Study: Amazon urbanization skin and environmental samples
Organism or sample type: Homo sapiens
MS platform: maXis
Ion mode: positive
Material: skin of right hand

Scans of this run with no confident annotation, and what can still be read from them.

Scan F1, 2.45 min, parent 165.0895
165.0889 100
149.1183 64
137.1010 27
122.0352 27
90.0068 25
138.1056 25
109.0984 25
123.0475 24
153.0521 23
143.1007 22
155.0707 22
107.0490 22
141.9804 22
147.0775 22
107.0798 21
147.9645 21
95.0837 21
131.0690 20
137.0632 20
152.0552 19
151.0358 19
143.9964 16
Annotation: Ion formula probably C8H14NaO2+. This scan alone may not settle the call. Much of the strong signal is not assigned to this ion.

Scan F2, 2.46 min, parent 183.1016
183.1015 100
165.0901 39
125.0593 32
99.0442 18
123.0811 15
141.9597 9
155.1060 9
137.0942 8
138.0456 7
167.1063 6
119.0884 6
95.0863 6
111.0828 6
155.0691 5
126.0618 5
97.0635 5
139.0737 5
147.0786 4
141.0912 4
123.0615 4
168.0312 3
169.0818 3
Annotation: Ion C10H15O3+, likely [M+H]+ of C10H14O3; structure open. (p = 0.89)

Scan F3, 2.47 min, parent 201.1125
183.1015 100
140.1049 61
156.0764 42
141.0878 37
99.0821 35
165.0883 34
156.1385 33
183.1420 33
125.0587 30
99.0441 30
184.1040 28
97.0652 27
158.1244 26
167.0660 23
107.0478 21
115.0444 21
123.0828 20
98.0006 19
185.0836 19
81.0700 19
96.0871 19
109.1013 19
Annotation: Composition C10H17O4+; not identified further. Much of the strong signal is not assigned to this ion.

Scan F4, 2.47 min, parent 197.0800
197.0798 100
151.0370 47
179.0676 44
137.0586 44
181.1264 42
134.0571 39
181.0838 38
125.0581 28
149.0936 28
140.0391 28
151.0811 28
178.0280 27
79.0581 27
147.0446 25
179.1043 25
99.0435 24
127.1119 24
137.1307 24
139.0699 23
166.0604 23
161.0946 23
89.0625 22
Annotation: Ion formula probably C10H13O4+. This scan alone may not settle the call. Much of the strong signal is not assigned to this ion.

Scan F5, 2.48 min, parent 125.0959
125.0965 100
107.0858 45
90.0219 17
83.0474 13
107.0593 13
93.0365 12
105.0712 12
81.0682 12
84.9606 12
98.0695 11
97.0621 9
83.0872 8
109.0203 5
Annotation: Composition C8H13O+; not identified further. This scan alone may not settle the call.

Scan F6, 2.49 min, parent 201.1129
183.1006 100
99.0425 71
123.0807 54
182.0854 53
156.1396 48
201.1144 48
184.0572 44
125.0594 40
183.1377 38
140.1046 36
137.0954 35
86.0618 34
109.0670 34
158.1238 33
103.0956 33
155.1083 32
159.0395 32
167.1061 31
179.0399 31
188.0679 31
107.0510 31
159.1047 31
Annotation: Composition C10H17O4+; not identified further. Much of the strong signal is not assigned to this ion.

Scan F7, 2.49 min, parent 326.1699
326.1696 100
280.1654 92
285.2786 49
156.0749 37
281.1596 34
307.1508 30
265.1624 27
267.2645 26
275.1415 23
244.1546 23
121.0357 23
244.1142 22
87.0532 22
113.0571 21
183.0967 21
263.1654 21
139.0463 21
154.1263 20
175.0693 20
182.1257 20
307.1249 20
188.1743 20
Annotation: Mass differences fit CH2O2 to 280.1654.

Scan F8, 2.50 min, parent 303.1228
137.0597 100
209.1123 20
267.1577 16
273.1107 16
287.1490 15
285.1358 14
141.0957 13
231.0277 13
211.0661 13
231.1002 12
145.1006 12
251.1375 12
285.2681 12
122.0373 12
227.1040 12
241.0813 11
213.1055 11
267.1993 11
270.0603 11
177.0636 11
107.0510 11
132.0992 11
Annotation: Composition C17H19O5+; not identified further. Much of the strong signal is not assigned to this ion.
